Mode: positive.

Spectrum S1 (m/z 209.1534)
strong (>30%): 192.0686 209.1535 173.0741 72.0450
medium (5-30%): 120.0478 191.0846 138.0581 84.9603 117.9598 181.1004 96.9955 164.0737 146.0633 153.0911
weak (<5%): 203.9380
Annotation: Ion formula probably C13H21O2+. The call may need more than this one scan. Some main peaks are unassigned, so the spectrum may be mixed. Retention time: 719 s.

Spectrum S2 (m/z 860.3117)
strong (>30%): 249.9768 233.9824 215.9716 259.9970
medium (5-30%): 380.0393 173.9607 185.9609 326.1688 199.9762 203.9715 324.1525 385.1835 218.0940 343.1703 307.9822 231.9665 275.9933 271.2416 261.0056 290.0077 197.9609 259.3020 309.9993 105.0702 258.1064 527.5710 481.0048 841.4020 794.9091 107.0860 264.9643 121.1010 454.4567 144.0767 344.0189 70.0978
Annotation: Low-mass fragments fit 144.0767 C5H10N3O2+, 121.1010 C9H13+, 107.0860 C8H11+, 105.0702 C8H9+. Formula: undetermined. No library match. Retention time: 725 s.

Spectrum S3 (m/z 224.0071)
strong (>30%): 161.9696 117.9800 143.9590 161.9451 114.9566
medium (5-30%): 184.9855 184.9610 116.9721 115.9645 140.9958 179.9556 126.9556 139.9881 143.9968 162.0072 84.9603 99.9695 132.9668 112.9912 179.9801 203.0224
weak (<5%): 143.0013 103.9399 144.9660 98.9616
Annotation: Reads as inorganic or metal-containing ion. Confidence 0.80. Retention time: 734 s.

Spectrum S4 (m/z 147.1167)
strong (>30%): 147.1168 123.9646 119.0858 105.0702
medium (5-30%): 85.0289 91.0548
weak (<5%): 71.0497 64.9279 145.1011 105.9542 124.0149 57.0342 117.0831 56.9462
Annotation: Ion formula probably C11H15+. Confidence 0.89. Retention time: 738 s.
Peak formulas, by exact mass: 91.0548 C7H7+ loss of C4H8 | 105.0702 C8H9+ loss of C3H6 | 119.0858 C9H11+ loss of C2H4 | 147.1168 precursor

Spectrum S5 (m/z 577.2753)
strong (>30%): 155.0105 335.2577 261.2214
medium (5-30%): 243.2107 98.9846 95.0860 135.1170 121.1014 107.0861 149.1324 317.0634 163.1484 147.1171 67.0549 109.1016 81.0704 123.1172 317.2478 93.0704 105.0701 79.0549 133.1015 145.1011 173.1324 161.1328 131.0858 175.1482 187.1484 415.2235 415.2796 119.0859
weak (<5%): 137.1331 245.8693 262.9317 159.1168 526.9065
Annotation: Ion formula probably C27H46O11P+. Confidence 0.78. Retention time: 747 s.
Peak formulas, by exact mass: 67.0549 C5H7+ | 79.0549 C6H7+ | 81.0704 C6H9+ | 93.0704 C7H9+ | 95.0860 C7H11+ | 98.9846 H4O4P+ | 105.0701 C8H9+ | 107.0861 C8H11+ | 109.1016 C8H13+ | 119.0859 C9H11+ | 121.1014 C9H13+ | 123.1172 C9H15+ | 131.0858 C10H11+ | 133.1015 C10H13+ | 135.1170 C10H15+ | 137.1331 C10H17+ | 145.1011 C11H13+ | 147.1171 C11H15+ | 149.1324 C11H17+ | 155.0105 C3H8O5P+ | 159.1168 C12H15+ | 161.1328 C12H17+ | 163.1484 C12H19+ | 173.1324 C13H17+ | 175.1482 C13H19+ | 187.1484 C14H19+ | 243.2107 C18H27+ | 261.2214 C18H29O+ | 317.0634 C9H18O10P+ | 317.2478 C21H33O2+ | 335.2577 C21H35O3+

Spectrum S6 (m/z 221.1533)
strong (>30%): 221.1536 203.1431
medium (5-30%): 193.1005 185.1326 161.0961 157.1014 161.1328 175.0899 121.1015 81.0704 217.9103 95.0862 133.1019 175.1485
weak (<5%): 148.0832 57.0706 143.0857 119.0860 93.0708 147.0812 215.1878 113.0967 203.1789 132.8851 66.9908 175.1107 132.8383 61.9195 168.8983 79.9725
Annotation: Likely formula C14H20O2 ([M+H]+, ion C14H21O2+). Confidence 0.84. Retention time: 754 s.
Peak formulas, by exact mass: 57.0706 C4H9+ | 81.0704 C6H9+ | 93.0708 C7H9+ | 95.0862 C7H11+ | 113.0967 C7H13O+ | 119.0860 C9H11+ | 121.1015 C9H13+ | 133.1019 C10H13+ loss of C4H8O2 | 143.0857 C11H11+ loss of C3H10O2 | 147.0812 C10H11O+ loss of C4H10O | 157.1014 C12H13+ loss of C2H8O2 | 161.0961 C11H13O+ loss of C3H8O | 161.1328 C12H17+ loss of C2H4O2 | 175.1485 C13H19+ loss of CH2O2 | 185.1326 C14H17+ loss of 2 H2O | 203.1431 C14H19O+ loss of H2O | 221.1536 precursor

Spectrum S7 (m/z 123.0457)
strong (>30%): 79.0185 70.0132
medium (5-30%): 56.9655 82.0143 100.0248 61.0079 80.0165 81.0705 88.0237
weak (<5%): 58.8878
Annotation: Low-mass fragments fit 79.0185 C5H3O+. Formula: undetermined. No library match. Retention time: 758 s.

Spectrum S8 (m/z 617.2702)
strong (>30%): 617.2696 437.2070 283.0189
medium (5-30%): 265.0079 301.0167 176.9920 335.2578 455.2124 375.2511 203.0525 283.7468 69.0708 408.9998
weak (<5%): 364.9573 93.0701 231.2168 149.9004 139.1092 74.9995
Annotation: Probably LPI 18:3, C27H47O12P, as [M+Na]+. Confidence 0.78. Retention time: 759 s.
Peak formulas, by exact mass: 69.0708 C5H9+ | 93.0701 C7H9+ | 139.1092 C7H16NaO+ | 176.9920 C3H7NaO5P+ | 203.0525 C6H12NaO6+ | 283.0189 C6H13NaO9P+ | 375.2511 C21H36NaO4+ | 437.2070 C21H35NaO6P+ | 617.2696 precursor

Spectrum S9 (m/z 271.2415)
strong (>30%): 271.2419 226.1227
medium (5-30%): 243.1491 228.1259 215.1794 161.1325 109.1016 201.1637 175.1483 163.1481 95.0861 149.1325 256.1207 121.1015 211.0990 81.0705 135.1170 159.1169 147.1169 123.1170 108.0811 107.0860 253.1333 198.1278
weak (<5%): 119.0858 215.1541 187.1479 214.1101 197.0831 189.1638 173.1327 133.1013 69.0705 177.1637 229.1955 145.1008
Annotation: Composition C20H31+; not identified further. Confidence 1.00. Retention time: 764 s.
Peak formulas, by exact mass: 69.0705 C5H9+ | 81.0705 C6H9+ | 95.0861 C7H11+ | 107.0860 C8H11+ | 109.1016 C8H13+ | 119.0858 C9H11+ | 121.1015 C9H13+ | 123.1170 C9H15+ | 133.1013 C10H13+ | 135.1170 C10H15+ | 145.1008 C11H13+ | 147.1169 C11H15+ | 149.1325 C11H17+ | 159.1169 C12H15+ | 161.1325 C12H17+ | 163.1481 C12H19+ | 173.1327 C13H17+ loss of C7H14 | 175.1483 C13H19+ loss of C7H12 | 177.1637 C13H21+ loss of C7H10 | 187.1479 C14H19+ loss of C6H12 | 189.1638 C14H21+ loss of C6H10 | 201.1637 C15H21+ loss of C5H10 | 215.1794 C16H23+ loss of C4H8 | 229.1955 C17H25+ loss of C3H6 | 271.2419 precursor

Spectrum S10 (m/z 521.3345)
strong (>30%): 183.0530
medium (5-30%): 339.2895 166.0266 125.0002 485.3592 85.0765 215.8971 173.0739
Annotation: Low-mass fragments fit 85.0765 C4H9N2+. Ranked ion formulas (unconfirmed): C25H50N2O7P+ 0.23. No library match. Retention time: 773 s.

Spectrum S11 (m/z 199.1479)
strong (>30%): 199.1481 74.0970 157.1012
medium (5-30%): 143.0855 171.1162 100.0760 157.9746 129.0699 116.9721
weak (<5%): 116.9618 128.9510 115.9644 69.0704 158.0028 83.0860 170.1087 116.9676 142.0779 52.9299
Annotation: Composition C15H19+; not identified further. Retention time: 797 s.

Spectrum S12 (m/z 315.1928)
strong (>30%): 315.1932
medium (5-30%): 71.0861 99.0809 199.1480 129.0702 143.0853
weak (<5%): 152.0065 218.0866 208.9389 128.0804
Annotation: Likely formula C18H28O3 ([M+Na]+, ion C18H28NaO3+). This ion alone may not settle the call. Confidence 0.78. Retention time: 798 s.
Peak formulas, by exact mass: 71.0861 C5H11+ | 99.0809 C6H11O+ | 129.0702 C10H9+ | 143.0853 C11H11+ | 199.1480 C15H19+ | 315.1932 precursor

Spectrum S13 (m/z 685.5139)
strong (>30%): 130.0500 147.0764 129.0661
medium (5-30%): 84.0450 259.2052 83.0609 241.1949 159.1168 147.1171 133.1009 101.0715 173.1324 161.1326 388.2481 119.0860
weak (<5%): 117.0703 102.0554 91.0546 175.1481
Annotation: Likely formula C41H68N2O6 ([M+H]+, ion C41H69N2O6+). Likely class: Carboxylic acids and derivatives. Confidence 0.87. Retention time: 809 s.
Peak formulas, by exact mass: 83.0609 C4H7N2+ | 84.0450 C4H6NO+ | 91.0546 C7H7+ | 101.0715 C4H9N2O+ | 102.0554 C4H8NO2+ | 117.0703 C9H9+ | 119.0860 C9H11+ | 129.0661 C5H9N2O2+ | 130.0500 C5H8NO3+ | 133.1009 C10H13+ | 147.0764 C5H11N2O3+ | 147.1171 C11H15+ | 159.1168 C12H15+ | 161.1326 C12H17+ | 173.1324 C13H17+ | 175.1481 C13H19+ | 241.1949 C18H25+ | 388.2481 C23H34NO4+
Possible structures for C41H68N2O6 [M+H]+ (probability): CCCCCC=CCC=CCCCCCCCC(=O)OC(C)C=CCC=CCC=CCCCCCCCC(=O)NC(CCC(N)=O)C(=O)O, p=0.43 | other, p=0.57

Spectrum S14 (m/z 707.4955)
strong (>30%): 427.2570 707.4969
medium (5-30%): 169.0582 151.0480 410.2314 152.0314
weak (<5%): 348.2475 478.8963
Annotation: Likely formula C41H68N2O6 ([M+Na]+, ion C41H68N2NaO6+). Likely class: Carboxylic acids and derivatives. Confidence 0.83. Retention time: 813 s.
Peak formulas, by exact mass: 151.0480 C5H8N2NaO2+ | 152.0314 C5H7NNaO3+ | 169.0582 C5H10N2NaO3+ | 410.2314 C23H33NNaO4+ | 427.2570 C23H36N2NaO4+ | 707.4969 precursor
Possible structures for C41H68N2O6 [M+Na]+ (probability): CCCCCC=CCC=CCCCCCCCC(=O)OC(C)C=CCC=CCC=CCCCCCCCC(=O)NC(CCC(N)=O)C(=O)O, p=0.16 | CCC=CCC=CCC=CC(CCCCCCC(=O)NC(CCC(N)=O)C(=O)O)OC(=O)CCCCCCCC=CCC=CCCCCC (in silico), p=0.09 | other, p=0.75

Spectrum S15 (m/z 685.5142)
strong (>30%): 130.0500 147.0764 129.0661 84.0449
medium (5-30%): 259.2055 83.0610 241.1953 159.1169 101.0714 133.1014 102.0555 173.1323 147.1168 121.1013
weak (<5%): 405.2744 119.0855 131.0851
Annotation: Likely formula C41H68N2O6 ([M+H]+, ion C41H69N2O6+). Likely class: Carboxylic acids and derivatives. Confidence 0.87. Retention time: 830 s.
Peak formulas, by exact mass: 83.0610 C4H7N2+ | 84.0449 C4H6NO+ | 101.0714 C4H9N2O+ | 102.0555 C4H8NO2+ | 119.0855 C9H11+ | 121.1013 C9H13+ | 129.0661 C5H9N2O2+ | 130.0500 C5H8NO3+ | 131.0851 C10H11+ | 133.1014 C10H13+ | 147.0764 C5H11N2O3+ | 147.1168 C11H15+ | 159.1169 C12H15+ | 173.1323 C13H17+ | 241.1953 C18H25+ | 259.2055 C18H27O+ | 405.2744 C23H37N2O4+
Possible structures for C41H68N2O6 [M+H]+ (probability): CCCCCC=CCC=CCCCCCCCC(=O)OC(C)C=CCC=CCC=CCCCCCCCC(=O)NC(CCC(N)=O)C(=O)O, p=0.43 | other, p=0.57

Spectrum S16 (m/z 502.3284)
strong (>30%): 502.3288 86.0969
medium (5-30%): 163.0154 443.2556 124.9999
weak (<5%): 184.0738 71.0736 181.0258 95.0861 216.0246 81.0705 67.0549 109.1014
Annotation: Likely formula C26H48NO6P ([M+H]+, ion C26H49NO6P+). Likely class: Glycerophospholipids. Confidence 0.72. Retention time: 866 s.
Peak formulas, by exact mass: 67.0549 C5H7+ | 81.0705 C6H9+ | 86.0969 C5H12N+ | 95.0861 C7H11+ | 109.1014 C8H13+ | 124.9999 C2H6O4P+ | 163.0154 C5H8O4P+ | 181.0258 C5H10O5P+ | 184.0738 C5H15NO4P+ | 443.2556 C23H40O6P+ loss of C3H9N | 502.3288 precursor

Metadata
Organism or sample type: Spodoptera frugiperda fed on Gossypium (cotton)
Instrument: Q Exactive
Preparation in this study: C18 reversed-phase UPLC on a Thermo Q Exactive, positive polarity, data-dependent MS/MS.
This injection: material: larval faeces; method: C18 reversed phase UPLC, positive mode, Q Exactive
Dataset: Massive Cotton pos gutcontent faeces
